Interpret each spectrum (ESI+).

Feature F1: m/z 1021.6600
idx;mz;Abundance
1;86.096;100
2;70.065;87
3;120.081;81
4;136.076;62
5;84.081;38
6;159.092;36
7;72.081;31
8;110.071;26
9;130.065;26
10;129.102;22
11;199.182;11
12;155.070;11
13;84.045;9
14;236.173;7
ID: Small ions: 159.092 C10H11N2+, 136.076 C8H10NO+, 130.065 C9H8N+, 129.102 C6H13N2O+, 120.081 C8H10N+, 110.071 C5H8N3+, 86.096 C5H12N+, 84.081 C5H10N+, 84.045 C4H6NO+, 72.081 C4H10N+, 70.065 C4H8N+. Formula: undetermined. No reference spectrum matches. It comes off at 5.2 min.

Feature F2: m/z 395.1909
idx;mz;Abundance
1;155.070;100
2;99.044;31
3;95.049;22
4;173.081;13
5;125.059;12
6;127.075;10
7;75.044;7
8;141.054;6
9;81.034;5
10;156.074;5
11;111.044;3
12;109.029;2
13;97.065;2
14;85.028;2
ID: C17H31O10+; most likely C17H30O10 as [M+H]+. No structure assigned. (p = 0.80). It comes off at 5.1 min.
Fragment ions: 173.081 = C8H13O4+; 155.070 = C8H11O3+; 141.054 = C7H9O3+; 127.075 = C7H11O2+; 125.059 = C7H9O2+; 99.044 = C5H7O2+; 95.049 = C6H7O+; 81.034 = C5H5O+; 75.044 = C3H7O2+
Structure candidates for C17H30O10 [M+H]+, most likely first: 10% COCC1OC(OC2C3COC(O3)C(OC)C2OC)C(OC)C(OC)C1O (in silico); 3% COCC1OC(OC2C3COC(O3)C(O)C2OC)C(OC)C(OC)C1OC (in silico); 3% COCC1OC(OC2C=C(OC)C(O)OC2CO)C(OC)C(OC)C1OC; 3% COCC1OC(OC2C3COC(O3)C(OC)C2OC)C(O)C(OC)C1OC (in silico); 81% none of these

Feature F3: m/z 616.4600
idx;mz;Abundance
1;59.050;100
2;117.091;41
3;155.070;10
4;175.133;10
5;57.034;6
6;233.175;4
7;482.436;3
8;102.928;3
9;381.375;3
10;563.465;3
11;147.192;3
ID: Likely PPG (10), CC(O)COC(C)COC(C)COC(C)COC(C)COC(C)COC(C)COC(C)COC(C)COC(C)CO (C30H62O11, [M+NH4]+). Likely class: Organooxygen compounds. (p = 0.80). It comes off at 5.2 min.
Fragment ions: 233.175 = C12H25O4+; 175.133 = C9H19O3+; 155.070 = C8H11O3+; 117.091 = C6H13O2+; 59.050 = C3H7O+; 57.034 = C3H5O+
Structure candidates for C30H62O11 [M+NH4]+, most likely first: 80% PPG (10), CC(O)COC(C)COC(C)COC(C)COC(C)COC(C)COC(C)COC(C)COC(C)COC(C)CO; 6% CC(O)COC(C)COC(C)COC(C)COC(C)COCC(C)OCC(C)OCC(C)OCC(C)OCC(C)O; 14% none of these

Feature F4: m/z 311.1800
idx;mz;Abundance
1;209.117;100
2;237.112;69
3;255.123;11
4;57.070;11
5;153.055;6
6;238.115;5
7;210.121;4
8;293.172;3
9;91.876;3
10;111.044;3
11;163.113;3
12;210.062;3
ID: Small ions: 57.070 C4H9+. Formula: undetermined. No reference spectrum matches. It comes off at 5.1 min.

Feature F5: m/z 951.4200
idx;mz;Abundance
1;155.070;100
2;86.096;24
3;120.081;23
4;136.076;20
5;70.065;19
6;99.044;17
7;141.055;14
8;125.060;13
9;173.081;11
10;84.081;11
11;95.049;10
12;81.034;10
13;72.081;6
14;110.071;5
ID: Small ions: 173.081 C8H13O4+, 155.070 C8H11O3+, 141.055 C7H9O3+, 136.076 C8H10NO+, 125.060 C7H9O2+, 120.081 C8H10N+, 110.071 C5H8N3+, 99.044 C5H7O2+, 95.049 C6H7O+, 86.096 C5H12N+, 84.081 C5H10N+, 81.034 C5H5O+, 72.081 C4H10N+, 70.065 C4H8N+. Formula: undetermined. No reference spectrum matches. It comes off at 5.3 min.

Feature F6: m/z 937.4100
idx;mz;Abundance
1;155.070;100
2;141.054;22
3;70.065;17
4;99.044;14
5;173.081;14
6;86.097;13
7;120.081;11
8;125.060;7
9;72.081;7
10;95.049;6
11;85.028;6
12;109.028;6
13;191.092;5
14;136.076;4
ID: Small ions: 155.070 C8H11O3+, 125.060 C7H9O2+, 120.081 C8H10N+, 109.028 C6H5O2+, 99.044 C5H7O2+, 95.049 C6H7O+, 86.097 C5H12N+, 85.028 C4H5O2+, 72.081 C4H10N+, 70.065 C4H8N+. Formula: undetermined. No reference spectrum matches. It comes off at 5.3 min.

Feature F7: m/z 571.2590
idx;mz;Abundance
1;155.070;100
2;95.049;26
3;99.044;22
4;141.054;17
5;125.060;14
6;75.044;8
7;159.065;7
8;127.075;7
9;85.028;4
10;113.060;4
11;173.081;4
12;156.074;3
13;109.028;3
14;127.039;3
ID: Best ion formula, uncertain: C24H43O15+. (p = 0.82). It comes off at 5.2 min.
Fragment ions: 159.065 = C7H11O4+; 155.070 = C8H11O3+; 141.054 = C7H9O3+; 127.075 = C7H11O2+; 125.060 = C7H9O2+; 113.060 = C6H9O2+; 99.044 = C5H7O2+; 95.049 = C6H7O+; 85.028 = C4H5O2+; 75.044 = C3H7O2+

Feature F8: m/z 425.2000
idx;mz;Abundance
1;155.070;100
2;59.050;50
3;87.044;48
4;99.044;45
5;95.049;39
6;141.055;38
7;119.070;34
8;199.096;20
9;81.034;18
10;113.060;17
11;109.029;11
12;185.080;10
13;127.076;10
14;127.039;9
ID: Best ion formula, uncertain: C18H33O11+. (p = 0.71). It comes off at 5.3 min.
Fragment ions: 199.096 = C10H15O4+; 185.080 = C9H13O4+; 155.070 = C8H11O3+; 141.055 = C7H9O3+; 127.076 = C7H11O2+; 127.039 = C6H7O3+; 119.070 = C5H11O3+; 113.060 = C6H9O2+; 109.029 = C6H5O2+; 99.044 = C5H7O2+; 95.049 = C6H7O+; 87.044 = C4H7O2+; 81.034 = C5H5O+; 59.050 = C3H7O+

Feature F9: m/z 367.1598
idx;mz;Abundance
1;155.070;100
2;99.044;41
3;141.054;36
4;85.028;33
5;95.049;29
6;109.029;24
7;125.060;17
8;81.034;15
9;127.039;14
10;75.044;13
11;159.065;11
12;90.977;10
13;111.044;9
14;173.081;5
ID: Best ion formula, uncertain: C15H27O10+. (p = 0.88). It comes off at 5.2 min.
Fragment ions: 173.081 = C8H13O4+; 159.065 = C7H11O4+; 155.070 = C8H11O3+; 141.054 = C7H9O3+; 127.039 = C6H7O3+; 125.060 = C7H9O2+; 111.044 = C6H7O2+; 109.029 = C6H5O2+; 99.044 = C5H7O2+; 95.049 = C6H7O+; 85.028 = C4H5O2+; 81.034 = C5H5O+; 75.044 = C3H7O2+

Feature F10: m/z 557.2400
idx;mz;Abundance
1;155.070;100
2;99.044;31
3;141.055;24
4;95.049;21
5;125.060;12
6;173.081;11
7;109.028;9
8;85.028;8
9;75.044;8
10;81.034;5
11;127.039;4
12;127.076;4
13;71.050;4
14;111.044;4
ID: Small ions: 155.070 C8H11O3+, 141.055 C7H9O3+, 125.060 C7H9O2+, 109.028 C6H5O2+, 99.044 C5H7O2+, 95.049 C6H7O+, 85.028 C4H5O2+, 75.044 C3H7O2+. Ranked ion formulas (unconfirmed): C30H37O10+ 0.18. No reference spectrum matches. It comes off at 5.2 min.

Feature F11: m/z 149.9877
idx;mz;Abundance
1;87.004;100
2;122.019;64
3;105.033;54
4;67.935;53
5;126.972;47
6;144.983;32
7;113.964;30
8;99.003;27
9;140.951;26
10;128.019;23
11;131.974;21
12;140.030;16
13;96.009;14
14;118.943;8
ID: Formula: undetermined. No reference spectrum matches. It comes off at 5.2 min.

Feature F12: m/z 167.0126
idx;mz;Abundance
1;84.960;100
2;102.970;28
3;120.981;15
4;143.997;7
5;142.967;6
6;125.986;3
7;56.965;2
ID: Reads as inorganic or metal-containing ion. (p = 0.80). It comes off at 5.2 min.

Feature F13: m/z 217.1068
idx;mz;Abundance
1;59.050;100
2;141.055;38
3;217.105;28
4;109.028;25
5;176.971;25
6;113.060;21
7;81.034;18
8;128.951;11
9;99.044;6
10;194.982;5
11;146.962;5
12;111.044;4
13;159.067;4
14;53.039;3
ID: Best ion formula, uncertain: C10H17O5+. (p = 0.64). It comes off at 5.3 min.
Fragment ions: 217.105 = C10H17O5+ (precursor); 141.055 = C7H9O3+ (C3H8O2 lost); 113.060 = C6H9O2+; 109.028 = C6H5O2+; 99.044 = C5H7O2+; 81.034 = C5H5O+; 59.050 = C3H7O+
Structure candidates for C10H16O5 [M+H]+, most likely first: 25% COC1OC2(CC2O)C2OC(C)(C)OC12; 6% COC1C(C2CO2)OC2OC(C)(C)OC21; 69% none of these

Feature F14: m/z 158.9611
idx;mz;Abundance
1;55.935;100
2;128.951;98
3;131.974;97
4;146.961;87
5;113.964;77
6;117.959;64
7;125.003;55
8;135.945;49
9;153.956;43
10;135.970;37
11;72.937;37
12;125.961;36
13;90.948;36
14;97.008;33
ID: Reads as inorganic or metal-containing ion. (p = 0.80). It comes off at 5.2 min.

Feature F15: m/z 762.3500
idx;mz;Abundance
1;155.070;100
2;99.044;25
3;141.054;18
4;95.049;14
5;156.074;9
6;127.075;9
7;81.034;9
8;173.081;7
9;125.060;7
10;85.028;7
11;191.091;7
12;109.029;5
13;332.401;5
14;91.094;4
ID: Small ions: 155.070 C8H11O3+, 141.054 C7H9O3+, 125.060 C7H9O2+, 109.029 C6H5O2+, 99.044 C5H7O2+, 95.049 C6H7O+, 85.028 C4H5O2+, 81.034 C5H5O+. Formula: undetermined. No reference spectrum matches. It comes off at 5.2 min.

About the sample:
Sample origin: Homo sapiens
MS platform: Q Exactive
Study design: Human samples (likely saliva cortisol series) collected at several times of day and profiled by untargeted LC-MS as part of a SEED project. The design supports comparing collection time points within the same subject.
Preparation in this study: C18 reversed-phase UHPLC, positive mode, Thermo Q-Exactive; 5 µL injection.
Sample metadata: method: C18 reversed-phase, positive mode, Q Exactive; time: 12:00
Study: SEED - - part 1 Jan 2018
